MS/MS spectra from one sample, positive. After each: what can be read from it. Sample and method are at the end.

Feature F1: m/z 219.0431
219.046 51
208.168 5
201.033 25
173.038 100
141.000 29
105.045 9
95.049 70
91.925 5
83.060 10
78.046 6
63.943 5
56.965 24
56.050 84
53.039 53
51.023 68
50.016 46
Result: Losses from the precursor: H2O to 201.033, CH2O2 to 173.038. Candidate ion formulas, none certain: C7H11N2O4S+ (score 0.76, explains 86%). The first would be C7H10N2O4S as [M+H]+. Assuming C7H11N2O4S+: peaks explained: 201.033 C7H9N2O3S+, 173.038 C6H9N2O2S+, 141.000 C6H5O2S+, 105.045 C6H5N2+, 95.049 C6H7O+, 83.060 C4H7N2+, 56.050 C3H6N+, 53.039 C4H5+, 51.023 C4H3+. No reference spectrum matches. RT = 2.9 min

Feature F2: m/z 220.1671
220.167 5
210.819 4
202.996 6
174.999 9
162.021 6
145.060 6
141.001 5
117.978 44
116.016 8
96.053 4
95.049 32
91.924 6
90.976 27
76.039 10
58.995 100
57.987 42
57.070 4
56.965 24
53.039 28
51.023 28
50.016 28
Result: Low-mass fragments fit 76.039 C2H6NO2+, 53.039 C4H5+. No formula scored well. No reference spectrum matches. RT = 3.3 min

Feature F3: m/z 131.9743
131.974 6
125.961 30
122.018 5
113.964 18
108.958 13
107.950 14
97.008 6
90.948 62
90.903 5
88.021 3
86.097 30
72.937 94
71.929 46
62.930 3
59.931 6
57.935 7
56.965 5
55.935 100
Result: Likely inorganic or metal-containing ion. RT = 3.5 min

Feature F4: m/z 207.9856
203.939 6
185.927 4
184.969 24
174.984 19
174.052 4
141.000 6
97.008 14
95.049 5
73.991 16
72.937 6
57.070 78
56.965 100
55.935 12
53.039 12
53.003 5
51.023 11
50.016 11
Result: No formula scored well. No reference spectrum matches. RT = 3.5 min

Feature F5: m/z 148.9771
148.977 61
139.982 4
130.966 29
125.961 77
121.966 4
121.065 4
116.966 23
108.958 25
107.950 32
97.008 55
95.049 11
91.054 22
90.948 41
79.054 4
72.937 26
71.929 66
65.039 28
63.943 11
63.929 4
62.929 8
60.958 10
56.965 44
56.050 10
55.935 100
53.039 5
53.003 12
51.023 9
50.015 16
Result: Likely inorganic or metal-containing ion. RT = 3.6 min

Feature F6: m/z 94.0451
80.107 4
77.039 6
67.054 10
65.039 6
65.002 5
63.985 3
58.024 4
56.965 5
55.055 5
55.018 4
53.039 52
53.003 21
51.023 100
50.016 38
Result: No formula scored well. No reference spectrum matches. RT = 3.7 min

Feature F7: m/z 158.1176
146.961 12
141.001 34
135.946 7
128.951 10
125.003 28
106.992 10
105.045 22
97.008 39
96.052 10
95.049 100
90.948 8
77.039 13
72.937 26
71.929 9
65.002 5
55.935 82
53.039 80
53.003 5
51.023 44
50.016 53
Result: Tentative composition C8H16NO2+. This ion alone may not settle the call. RT = 3.7 min.
Assigned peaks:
  50.016: C4H2+•
  51.023: C4H3+
  53.003: C3HO+
  53.039: C4H5+
  65.002: C4HO+ (C4H15NO lost)
  77.039: C6H5+ (C2H11NO2 lost)
  95.049: C6H7O+ (C2H9NO lost)

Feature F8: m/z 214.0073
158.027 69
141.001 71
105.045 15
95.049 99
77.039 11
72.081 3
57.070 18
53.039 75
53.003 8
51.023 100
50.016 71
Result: No formula scored well. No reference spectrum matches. RT = 3.8 min

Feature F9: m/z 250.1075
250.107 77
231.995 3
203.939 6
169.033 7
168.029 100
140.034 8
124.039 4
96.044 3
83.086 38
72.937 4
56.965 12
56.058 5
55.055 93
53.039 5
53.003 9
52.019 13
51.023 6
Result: Tentative composition C13H16NO4+. RT = 3.9 min.
Assigned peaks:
  51.023: C4H3+
  52.019: C3H2N+
  53.003: C3HO+
  53.039: C4H5+
  55.055: C4H7+
  83.086: C6H11+
  140.034: C6H6NO3+
  168.029: C7H6NO4+ (C6H10 lost)
  250.107: precursor

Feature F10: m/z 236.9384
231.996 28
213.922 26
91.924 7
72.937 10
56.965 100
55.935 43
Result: Likely inorganic or metal-containing ion. RT = 3.9 min

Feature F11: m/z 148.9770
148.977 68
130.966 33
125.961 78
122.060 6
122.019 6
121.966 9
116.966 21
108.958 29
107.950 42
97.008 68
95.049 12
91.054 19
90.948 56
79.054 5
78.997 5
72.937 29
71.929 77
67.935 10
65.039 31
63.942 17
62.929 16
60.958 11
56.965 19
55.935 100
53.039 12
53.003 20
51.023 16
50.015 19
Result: Likely inorganic or metal-containing ion. RT = 4.0 min

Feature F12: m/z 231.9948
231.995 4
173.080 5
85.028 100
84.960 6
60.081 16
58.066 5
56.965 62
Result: Likely inorganic or metal-containing ion. This scan alone may not settle the call. RT = 4.0 min

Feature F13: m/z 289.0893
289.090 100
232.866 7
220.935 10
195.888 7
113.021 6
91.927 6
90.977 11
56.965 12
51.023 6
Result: Tentative composition C10H18NaO8+. This spectrum alone may not be enough to confirm it. RT = 4.2 min

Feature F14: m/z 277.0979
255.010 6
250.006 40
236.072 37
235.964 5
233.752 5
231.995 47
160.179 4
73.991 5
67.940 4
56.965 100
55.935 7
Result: Probably not a sample metabolite as such: calcium adduct ion, CaC14H18N2Na+. RT = 4.3 min

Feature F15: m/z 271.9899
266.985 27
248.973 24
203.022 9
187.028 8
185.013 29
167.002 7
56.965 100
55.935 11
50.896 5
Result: Probably not a sample metabolite as such: calcium adduct ion, CaC8H10NO5S+. RT = 4.3 min

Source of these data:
Organism or sample type: Homo sapiens
Acquired on: Q Exactive
This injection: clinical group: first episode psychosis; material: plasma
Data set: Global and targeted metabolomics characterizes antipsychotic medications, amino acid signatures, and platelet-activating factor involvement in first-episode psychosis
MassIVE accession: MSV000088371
